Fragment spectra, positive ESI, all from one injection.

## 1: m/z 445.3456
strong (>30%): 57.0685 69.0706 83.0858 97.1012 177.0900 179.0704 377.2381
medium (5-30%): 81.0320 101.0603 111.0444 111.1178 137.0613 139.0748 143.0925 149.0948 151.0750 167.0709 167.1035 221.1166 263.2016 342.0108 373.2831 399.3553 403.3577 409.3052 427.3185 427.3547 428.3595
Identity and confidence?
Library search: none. Formula: undetermined. Fragments with one fitting formula: 111.1178 C8H15+, 101.0603 C5H9O2+, 97.1012 C7H13+, 83.0858 C6H11+, 69.0706 C5H9+.

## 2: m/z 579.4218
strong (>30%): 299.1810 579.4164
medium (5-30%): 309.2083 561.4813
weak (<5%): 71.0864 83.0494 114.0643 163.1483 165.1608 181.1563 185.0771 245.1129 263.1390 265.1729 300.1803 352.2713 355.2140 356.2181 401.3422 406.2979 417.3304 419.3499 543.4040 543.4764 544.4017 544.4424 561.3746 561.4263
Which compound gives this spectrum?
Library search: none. Formula: undetermined. Fragments with one fitting formula: 163.1483 C12H19+, 71.0864 C5H11+.

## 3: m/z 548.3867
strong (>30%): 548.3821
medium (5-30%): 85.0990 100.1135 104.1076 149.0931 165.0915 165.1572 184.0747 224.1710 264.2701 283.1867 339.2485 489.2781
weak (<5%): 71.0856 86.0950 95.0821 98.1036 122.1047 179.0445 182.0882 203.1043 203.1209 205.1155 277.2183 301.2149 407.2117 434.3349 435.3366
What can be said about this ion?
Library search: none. Formula: undetermined. Fragments with one fitting formula: 104.1076 C5H14NO+, 71.0856 C5H11+. Commonly read as 104.1076 (choline), though other structures fit.

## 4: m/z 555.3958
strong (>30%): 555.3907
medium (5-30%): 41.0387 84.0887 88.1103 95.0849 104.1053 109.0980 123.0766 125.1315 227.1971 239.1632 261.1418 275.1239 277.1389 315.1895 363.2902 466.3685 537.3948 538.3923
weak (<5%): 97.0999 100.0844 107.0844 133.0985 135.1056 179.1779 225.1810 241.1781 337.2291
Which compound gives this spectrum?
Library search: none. Formula: undetermined. Fragments with one fitting formula: 125.1315 C9H17+, 97.0999 C7H13+, 95.0849 C7H11+, 41.0387 C3H5+.

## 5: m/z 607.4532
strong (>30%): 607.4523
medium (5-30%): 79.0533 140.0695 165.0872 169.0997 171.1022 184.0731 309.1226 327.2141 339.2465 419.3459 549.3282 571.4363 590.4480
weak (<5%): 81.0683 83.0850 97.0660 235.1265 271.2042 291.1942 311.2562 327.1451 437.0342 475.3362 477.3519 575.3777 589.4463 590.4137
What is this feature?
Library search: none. Formula: undetermined. Fragments with one fitting formula: 83.0850 C6H11+.

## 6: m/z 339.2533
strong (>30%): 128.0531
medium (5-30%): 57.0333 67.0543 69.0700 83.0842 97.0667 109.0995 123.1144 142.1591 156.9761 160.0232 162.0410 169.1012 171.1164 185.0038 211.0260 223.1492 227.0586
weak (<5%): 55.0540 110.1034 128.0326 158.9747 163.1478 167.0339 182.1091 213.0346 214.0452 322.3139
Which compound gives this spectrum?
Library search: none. Formula: undetermined. Fragments with one fitting formula: 142.1591 C9H20N+, 83.0842 C6H11+, 69.0700 C5H9+, 67.0543 C5H7+, 57.0333 C3H5O+.

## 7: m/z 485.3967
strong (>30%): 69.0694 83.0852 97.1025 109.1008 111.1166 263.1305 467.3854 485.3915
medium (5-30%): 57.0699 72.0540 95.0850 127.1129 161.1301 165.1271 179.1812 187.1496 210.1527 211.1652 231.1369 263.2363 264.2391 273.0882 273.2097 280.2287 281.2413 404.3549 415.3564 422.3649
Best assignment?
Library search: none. Formula: undetermined. Precursor loses H2O to 467.3854. Fragments with one fitting formula: 111.1166 C8H15+, 109.1008 C8H13+, 95.0850 C7H11+, 83.0852 C6H11+, 69.0694 C5H9+, 57.0699 C4H9+.

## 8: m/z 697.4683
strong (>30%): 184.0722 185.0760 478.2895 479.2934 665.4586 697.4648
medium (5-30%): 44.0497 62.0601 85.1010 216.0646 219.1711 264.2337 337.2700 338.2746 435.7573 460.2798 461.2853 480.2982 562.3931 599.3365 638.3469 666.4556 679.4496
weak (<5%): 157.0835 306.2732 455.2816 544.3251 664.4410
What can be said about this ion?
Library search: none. Formula: undetermined. Fragments with one fitting formula: 85.1010 C6H13+, 62.0601 C2H8NO+, 44.0497 C2H6N+.

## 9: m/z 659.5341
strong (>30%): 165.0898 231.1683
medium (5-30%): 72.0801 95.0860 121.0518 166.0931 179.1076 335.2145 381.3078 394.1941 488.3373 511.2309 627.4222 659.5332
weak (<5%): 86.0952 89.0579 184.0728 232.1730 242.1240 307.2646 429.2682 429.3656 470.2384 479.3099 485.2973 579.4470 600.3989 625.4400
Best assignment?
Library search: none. Tentative formulas, best first: C40H71N2O5+ 0.15. Fragments with one fitting formula: 95.0860 C7H11+, 72.0801 C4H10N+.

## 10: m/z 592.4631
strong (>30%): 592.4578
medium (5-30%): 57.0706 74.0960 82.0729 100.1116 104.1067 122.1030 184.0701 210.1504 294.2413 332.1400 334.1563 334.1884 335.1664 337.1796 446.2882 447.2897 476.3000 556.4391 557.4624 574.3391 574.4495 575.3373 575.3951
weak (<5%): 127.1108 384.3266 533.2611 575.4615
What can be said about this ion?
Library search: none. Formula: undetermined. Precursor loses H2O to 574.4495, 2 H2O to 556.4391. Fragments with one fitting formula: 104.1067 C5H14NO+, 100.1116 C6H14N+, 74.0960 C4H12N+, 57.0706 C4H9+. Commonly read as 104.1067 (choline), though other structures fit.

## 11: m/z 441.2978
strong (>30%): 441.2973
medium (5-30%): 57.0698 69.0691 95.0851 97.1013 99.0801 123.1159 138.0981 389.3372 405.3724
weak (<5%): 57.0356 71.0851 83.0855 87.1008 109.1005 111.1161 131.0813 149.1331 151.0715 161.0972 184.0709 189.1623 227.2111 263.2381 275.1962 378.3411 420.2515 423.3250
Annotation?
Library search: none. Formula: undetermined. Fragments with one fitting formula: 149.1331 C11H17+, 111.1161 C8H15+, 109.1005 C8H13+, 97.1013 C7H13+, 95.0851 C7H11+, 83.0855 C6H11+, 71.0851 C5H11+, 69.0691 C5H9+, 57.0698 C4H9+.

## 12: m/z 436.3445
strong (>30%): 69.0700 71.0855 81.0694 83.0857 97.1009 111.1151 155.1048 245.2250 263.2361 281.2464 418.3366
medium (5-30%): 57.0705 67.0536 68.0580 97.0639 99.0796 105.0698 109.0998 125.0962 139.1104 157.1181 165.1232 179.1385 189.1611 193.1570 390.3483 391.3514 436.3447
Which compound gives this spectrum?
Ion formula probably C26H46NO4+.
Annotated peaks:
- 57.0705 = C4H9+
- 67.0536 = C5H7+
- 69.0700 = C5H9+
- 71.0855 = C5H11+
- 81.0694 = C6H9+
- 83.0857 = C6H11+
- 97.0639 = C6H9O+
- 97.1009 = C7H13+
- 99.0796 = C6H11O+
- 105.0698 = C8H9+
- 125.0962 = C8H13O+
- 139.1104 = C9H15O+
- 193.1570 = C13H21O+
- 245.2250 = C18H29+
- 263.2361 = C18H31O+
- 281.2464 = C18H33O2+
- 436.3447 = precursor

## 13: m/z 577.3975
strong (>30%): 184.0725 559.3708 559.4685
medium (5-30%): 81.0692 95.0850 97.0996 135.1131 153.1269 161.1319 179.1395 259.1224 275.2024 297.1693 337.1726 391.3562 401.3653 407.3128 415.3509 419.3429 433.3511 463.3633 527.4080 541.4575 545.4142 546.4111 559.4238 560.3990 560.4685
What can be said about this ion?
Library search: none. Formula: undetermined. Fragments with one fitting formula: 161.1319 C12H17+, 95.0850 C7H11+.

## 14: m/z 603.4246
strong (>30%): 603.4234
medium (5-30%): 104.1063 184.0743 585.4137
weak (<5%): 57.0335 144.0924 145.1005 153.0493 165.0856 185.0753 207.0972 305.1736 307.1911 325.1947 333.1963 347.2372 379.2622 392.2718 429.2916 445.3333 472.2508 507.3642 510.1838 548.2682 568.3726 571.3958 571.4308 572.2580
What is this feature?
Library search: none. Formula: undetermined. Precursor loses H2O to 585.4137, CH4O to 571.3958. Fragments with one fitting formula: 145.1005 C11H13+, 104.1063 C5H14NO+, 57.0335 C3H5O+. Commonly read as 104.1063 (choline), though other structures fit.

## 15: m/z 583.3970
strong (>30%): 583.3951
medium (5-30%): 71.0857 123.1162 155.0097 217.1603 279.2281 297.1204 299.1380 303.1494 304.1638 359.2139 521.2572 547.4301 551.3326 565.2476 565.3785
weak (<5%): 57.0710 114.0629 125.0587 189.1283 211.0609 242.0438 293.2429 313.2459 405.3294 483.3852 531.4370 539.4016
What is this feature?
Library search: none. Formula: undetermined. Fragments with one fitting formula: 123.1162 C9H15+, 71.0857 C5H11+.

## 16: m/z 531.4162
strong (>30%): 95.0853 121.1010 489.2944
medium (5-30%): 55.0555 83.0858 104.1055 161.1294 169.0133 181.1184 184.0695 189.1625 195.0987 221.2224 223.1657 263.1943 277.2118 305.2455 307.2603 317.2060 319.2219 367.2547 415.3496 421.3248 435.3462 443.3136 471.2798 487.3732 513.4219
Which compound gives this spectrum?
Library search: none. Formula: undetermined. Fragments with one fitting formula: 121.1010 C9H13+, 95.0853 C7H11+, 83.0858 C6H11+.

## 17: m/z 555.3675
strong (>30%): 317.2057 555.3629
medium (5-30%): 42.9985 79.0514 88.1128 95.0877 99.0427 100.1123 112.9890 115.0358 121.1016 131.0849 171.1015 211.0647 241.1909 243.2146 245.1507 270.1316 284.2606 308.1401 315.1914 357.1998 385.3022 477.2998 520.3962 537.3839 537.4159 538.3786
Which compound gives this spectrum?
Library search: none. Formula: undetermined. Fragments with one fitting formula: 131.0849 C10H11+, 121.1016 C9H13+, 100.1123 C6H14N+, 88.1128 C5H14N+.

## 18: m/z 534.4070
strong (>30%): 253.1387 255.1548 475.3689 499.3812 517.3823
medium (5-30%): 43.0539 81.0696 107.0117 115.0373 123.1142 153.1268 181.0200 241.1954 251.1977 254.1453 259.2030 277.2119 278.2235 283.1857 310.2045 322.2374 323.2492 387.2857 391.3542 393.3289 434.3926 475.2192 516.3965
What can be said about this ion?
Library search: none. Formula: undetermined. Precursor loses NH3 to 517.3823, H2O to 516.3965. Fragments with one fitting formula: 81.0696 C6H9+, 43.0539 C3H7+.

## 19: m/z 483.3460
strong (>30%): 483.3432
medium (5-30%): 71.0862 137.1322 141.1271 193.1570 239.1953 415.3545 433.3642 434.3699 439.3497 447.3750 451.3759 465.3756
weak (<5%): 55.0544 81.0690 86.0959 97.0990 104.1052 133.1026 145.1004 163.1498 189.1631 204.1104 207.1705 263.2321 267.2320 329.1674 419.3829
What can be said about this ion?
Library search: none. Formula: undetermined. Fragments with one fitting formula: 137.1322 C10H17+, 86.0959 C5H12N+, 71.0862 C5H11+, 55.0544 C4H7+. Commonly read as 86.0959 (leucine or isoleucine immonium), though other structures fit.

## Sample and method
Sample origin: Homo sapiens
Instrument: 6545 Q-TOF LC/MS
Study: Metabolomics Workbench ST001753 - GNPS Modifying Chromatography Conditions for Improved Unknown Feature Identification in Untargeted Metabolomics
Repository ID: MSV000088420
